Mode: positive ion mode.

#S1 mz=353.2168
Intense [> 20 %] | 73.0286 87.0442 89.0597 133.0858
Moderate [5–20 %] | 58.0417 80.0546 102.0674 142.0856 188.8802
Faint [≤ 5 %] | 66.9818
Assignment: The ion is C16H33O8+. Eluted at 3.8 min.
Possible structures (probability): Octaethylene glycol, OCCOCCOCCOCCOCCOCCOCCOCCO as [M+H-H2O]+, p=0.40; 1,4,7,10,13,16,19,22-octaoxacyclotetracosane, C1COCCOCCOCCOCCOCCOCCOCCO1 as [M+H]+, p=0.39; something else, p=0.21
Peak formulas, by exact mass: 73.0286 C3H5O2+; 87.0442 C4H7O2+; 89.0597 C4H9O2+; 133.0858 C6H13O3+

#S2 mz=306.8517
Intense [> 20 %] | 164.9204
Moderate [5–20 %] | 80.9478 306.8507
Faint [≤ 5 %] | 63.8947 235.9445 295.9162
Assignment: Reads as inorganic or metal-containing ion. Eluted at 0.4 min.

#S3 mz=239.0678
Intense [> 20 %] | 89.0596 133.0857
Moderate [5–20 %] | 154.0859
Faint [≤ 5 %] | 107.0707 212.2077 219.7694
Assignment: Formula candidates: C8H16O6P+ (72% of fragment height). The first would be C8H15O6P as [M+H]+. Under C8H16O6P+: fragment formulas: 133.0857 C6H13O3+, 107.0707 C4H11O3+, 89.0596 C4H9O2+. Eluted at 1.5 min.

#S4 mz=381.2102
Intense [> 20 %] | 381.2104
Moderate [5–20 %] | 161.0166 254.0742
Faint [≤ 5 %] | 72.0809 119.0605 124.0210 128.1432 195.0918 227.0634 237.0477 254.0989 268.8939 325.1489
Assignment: Mass differences fit C4H8 to 325.1489. Formula candidates: C22H29N4S+ (96% of fragment height). The first would be C22H28N4S as [M+H]+. Under C22H29N4S+: peaks explained: 325.1489 C18H21N4S+, 254.0989 C16H16NS+, 254.0742 C14H12N3S+, 237.0477 C14H9N2S+, 227.0634 C13H11N2S+, 195.0918 C13H11N2+, 161.0166 C8H5N2S+, 128.1432 C8H18N+, 124.0210 C6H6NS+, 119.0605 C7H7N2+, 72.0809 C4H10N+. Eluted at 5.9 min.

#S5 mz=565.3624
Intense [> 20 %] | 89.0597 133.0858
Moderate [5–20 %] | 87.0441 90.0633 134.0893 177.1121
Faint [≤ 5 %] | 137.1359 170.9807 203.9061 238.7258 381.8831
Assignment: Likely dodecaethylene glycol, OCCOCCOCCOCCOCCOCCOCCOCCOCCOCCOCCOCCO (C24H50O13, [M+NH4]+). Likely class: Organooxygen compounds. The selected precursor is its M+1 isotope peak. Eluted at 3.7 min.

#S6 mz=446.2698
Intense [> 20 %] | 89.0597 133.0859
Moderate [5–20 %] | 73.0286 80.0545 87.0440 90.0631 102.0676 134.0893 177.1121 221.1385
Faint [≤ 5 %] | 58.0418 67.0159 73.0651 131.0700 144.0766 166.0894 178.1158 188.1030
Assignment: By mass alone: 133.0859 C6H13O3+, 89.0597 C4H9O2+, 87.0440 C4H7O2+, 73.0286 C3H5O2+. Eluted at 3.8 min.

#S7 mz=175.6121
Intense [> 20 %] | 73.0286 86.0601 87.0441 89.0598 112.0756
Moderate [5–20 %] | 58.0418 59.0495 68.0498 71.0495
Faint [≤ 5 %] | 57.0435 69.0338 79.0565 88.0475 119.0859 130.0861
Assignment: Unknown. Eluted at 3.2 min.

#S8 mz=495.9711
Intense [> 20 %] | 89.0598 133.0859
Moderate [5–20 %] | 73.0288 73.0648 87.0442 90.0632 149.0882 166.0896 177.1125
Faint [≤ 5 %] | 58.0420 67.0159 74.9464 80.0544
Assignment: By mass alone: 133.0859 C6H13O3+, 89.0598 C4H9O2+, 87.0442 C4H7O2+, 73.0648 C4H9O+, 73.0288 C3H5O2+. Eluted at 3.9 min.

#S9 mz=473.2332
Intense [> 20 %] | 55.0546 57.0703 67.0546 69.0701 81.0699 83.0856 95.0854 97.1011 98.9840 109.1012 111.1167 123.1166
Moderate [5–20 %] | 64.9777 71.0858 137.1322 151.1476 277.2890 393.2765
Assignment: Mass differences fit SO3 to 393.2765. By mass alone: 151.1476 C11H19+, 137.1322 C10H17+, 123.1166 C9H15+, 111.1167 C8H15+, 109.1012 C8H13+, 97.1011 C7H13+, 95.0854 C7H11+, 83.0856 C6H11+, 81.0699 C6H9+, 71.0858 C5H11+, 69.0701 C5H9+, 67.0546 C5H7+, 57.0703 C4H9+, 55.0546 C4H7+. Formula candidates: C25H38NaO5S+ (97% of fragment height). Eluted at 5.1 min.

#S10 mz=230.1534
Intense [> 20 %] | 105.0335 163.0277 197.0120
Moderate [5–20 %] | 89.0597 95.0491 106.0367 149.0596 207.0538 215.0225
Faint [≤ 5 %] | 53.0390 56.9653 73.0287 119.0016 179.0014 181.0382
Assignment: By mass alone: 95.0491 C6H7O+. Formula candidates: C15H20NO+ (30% of fragment height). Eluted at 3.5 min.

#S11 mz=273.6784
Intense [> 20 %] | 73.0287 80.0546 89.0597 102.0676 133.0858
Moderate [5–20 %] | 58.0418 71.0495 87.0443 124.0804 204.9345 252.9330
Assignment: By mass alone: 73.0287 C3H5O2+, 71.0495 C4H7O+. Eluted at 3.8 min.

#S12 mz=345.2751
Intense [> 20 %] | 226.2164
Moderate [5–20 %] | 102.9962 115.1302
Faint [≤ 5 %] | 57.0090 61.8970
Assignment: Likely formula C18H36N2O4 ([M+H]+, ion C18H37N2O4+). Eluted at 4.9 min.
Possible structures for C18H36N2O4 [M+H]+ (probability): CCCCCCCCCCCC(=O)NCCN(CCO)CC(=O)O, p=0.42; something else, p=0.58
Peak formulas, by exact mass: 226.2164 C14H28NO+

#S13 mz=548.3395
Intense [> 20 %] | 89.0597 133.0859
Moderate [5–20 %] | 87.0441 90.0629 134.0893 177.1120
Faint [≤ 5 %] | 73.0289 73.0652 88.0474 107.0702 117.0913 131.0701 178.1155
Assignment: By mass alone: 133.0859 C6H13O3+, 89.0597 C4H9O2+, 87.0441 C4H7O2+. Eluted at 3.8 min.

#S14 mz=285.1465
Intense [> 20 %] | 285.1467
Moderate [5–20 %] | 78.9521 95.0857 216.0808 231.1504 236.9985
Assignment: The ion is C16H22NaO3+. This ion alone may not settle the call. Eluted at 4.9 min.

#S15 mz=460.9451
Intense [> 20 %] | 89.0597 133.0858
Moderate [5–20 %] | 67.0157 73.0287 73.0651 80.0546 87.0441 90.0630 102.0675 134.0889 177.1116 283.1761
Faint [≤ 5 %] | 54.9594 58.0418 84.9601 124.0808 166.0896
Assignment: By mass alone: 133.0858 C6H13O3+, 89.0597 C4H9O2+, 87.0441 C4H7O2+, 73.0651 C4H9O+, 73.0287 C3H5O2+. Eluted at 3.9 min.

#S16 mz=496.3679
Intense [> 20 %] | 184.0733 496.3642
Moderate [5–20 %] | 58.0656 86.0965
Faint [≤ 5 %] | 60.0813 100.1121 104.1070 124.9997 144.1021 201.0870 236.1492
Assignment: By mass alone: 86.0965 C5H12N+, 58.0656 C3H8N+. Eluted at 6.2 min.

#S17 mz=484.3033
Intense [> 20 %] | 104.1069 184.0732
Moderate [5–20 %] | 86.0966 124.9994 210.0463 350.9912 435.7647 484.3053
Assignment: Tentatively the lipid LPC 14:0;O (C22H46NO8P, [M+H]+). Eluted at 5.2 min.
Peak formulas, by exact mass: 86.0966 C5H12N+; 104.1069 C5H14NO+; 124.9994 C2H6O4P+; 184.0732 C5H15NO4P+; 484.3053 C22H47NO8P+ precursor

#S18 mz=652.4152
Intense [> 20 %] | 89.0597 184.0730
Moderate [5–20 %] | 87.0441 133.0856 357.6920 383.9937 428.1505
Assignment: By mass alone: 89.0597 C4H9O2+, 87.0441 C4H7O2+. Formula candidates: C32H63NO10P+ (75% of fragment height). Eluted at 6.8 min.

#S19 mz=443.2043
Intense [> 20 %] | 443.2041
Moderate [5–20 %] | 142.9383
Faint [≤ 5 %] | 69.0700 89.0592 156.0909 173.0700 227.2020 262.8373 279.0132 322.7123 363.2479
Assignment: Mass differences fit SO3 to 363.2479. By mass alone: 89.0592 C4H9O2+, 69.0700 C5H9+. Eluted at 6.4 min.

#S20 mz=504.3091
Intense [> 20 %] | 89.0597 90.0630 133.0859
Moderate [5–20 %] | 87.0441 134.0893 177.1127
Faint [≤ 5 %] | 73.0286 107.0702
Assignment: Likely undecaethylene glycol, OCCOCCOCCOCCOCCOCCOCCOCCOCCOCCOCCO (C22H46O12, [M+H]+). Likely class: Organooxygen compounds. The selected precursor is its M+1 isotope peak. Eluted at 3.7 min.

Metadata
Source given for the study: environmental samples
Instrument: Q Exactive
Preparation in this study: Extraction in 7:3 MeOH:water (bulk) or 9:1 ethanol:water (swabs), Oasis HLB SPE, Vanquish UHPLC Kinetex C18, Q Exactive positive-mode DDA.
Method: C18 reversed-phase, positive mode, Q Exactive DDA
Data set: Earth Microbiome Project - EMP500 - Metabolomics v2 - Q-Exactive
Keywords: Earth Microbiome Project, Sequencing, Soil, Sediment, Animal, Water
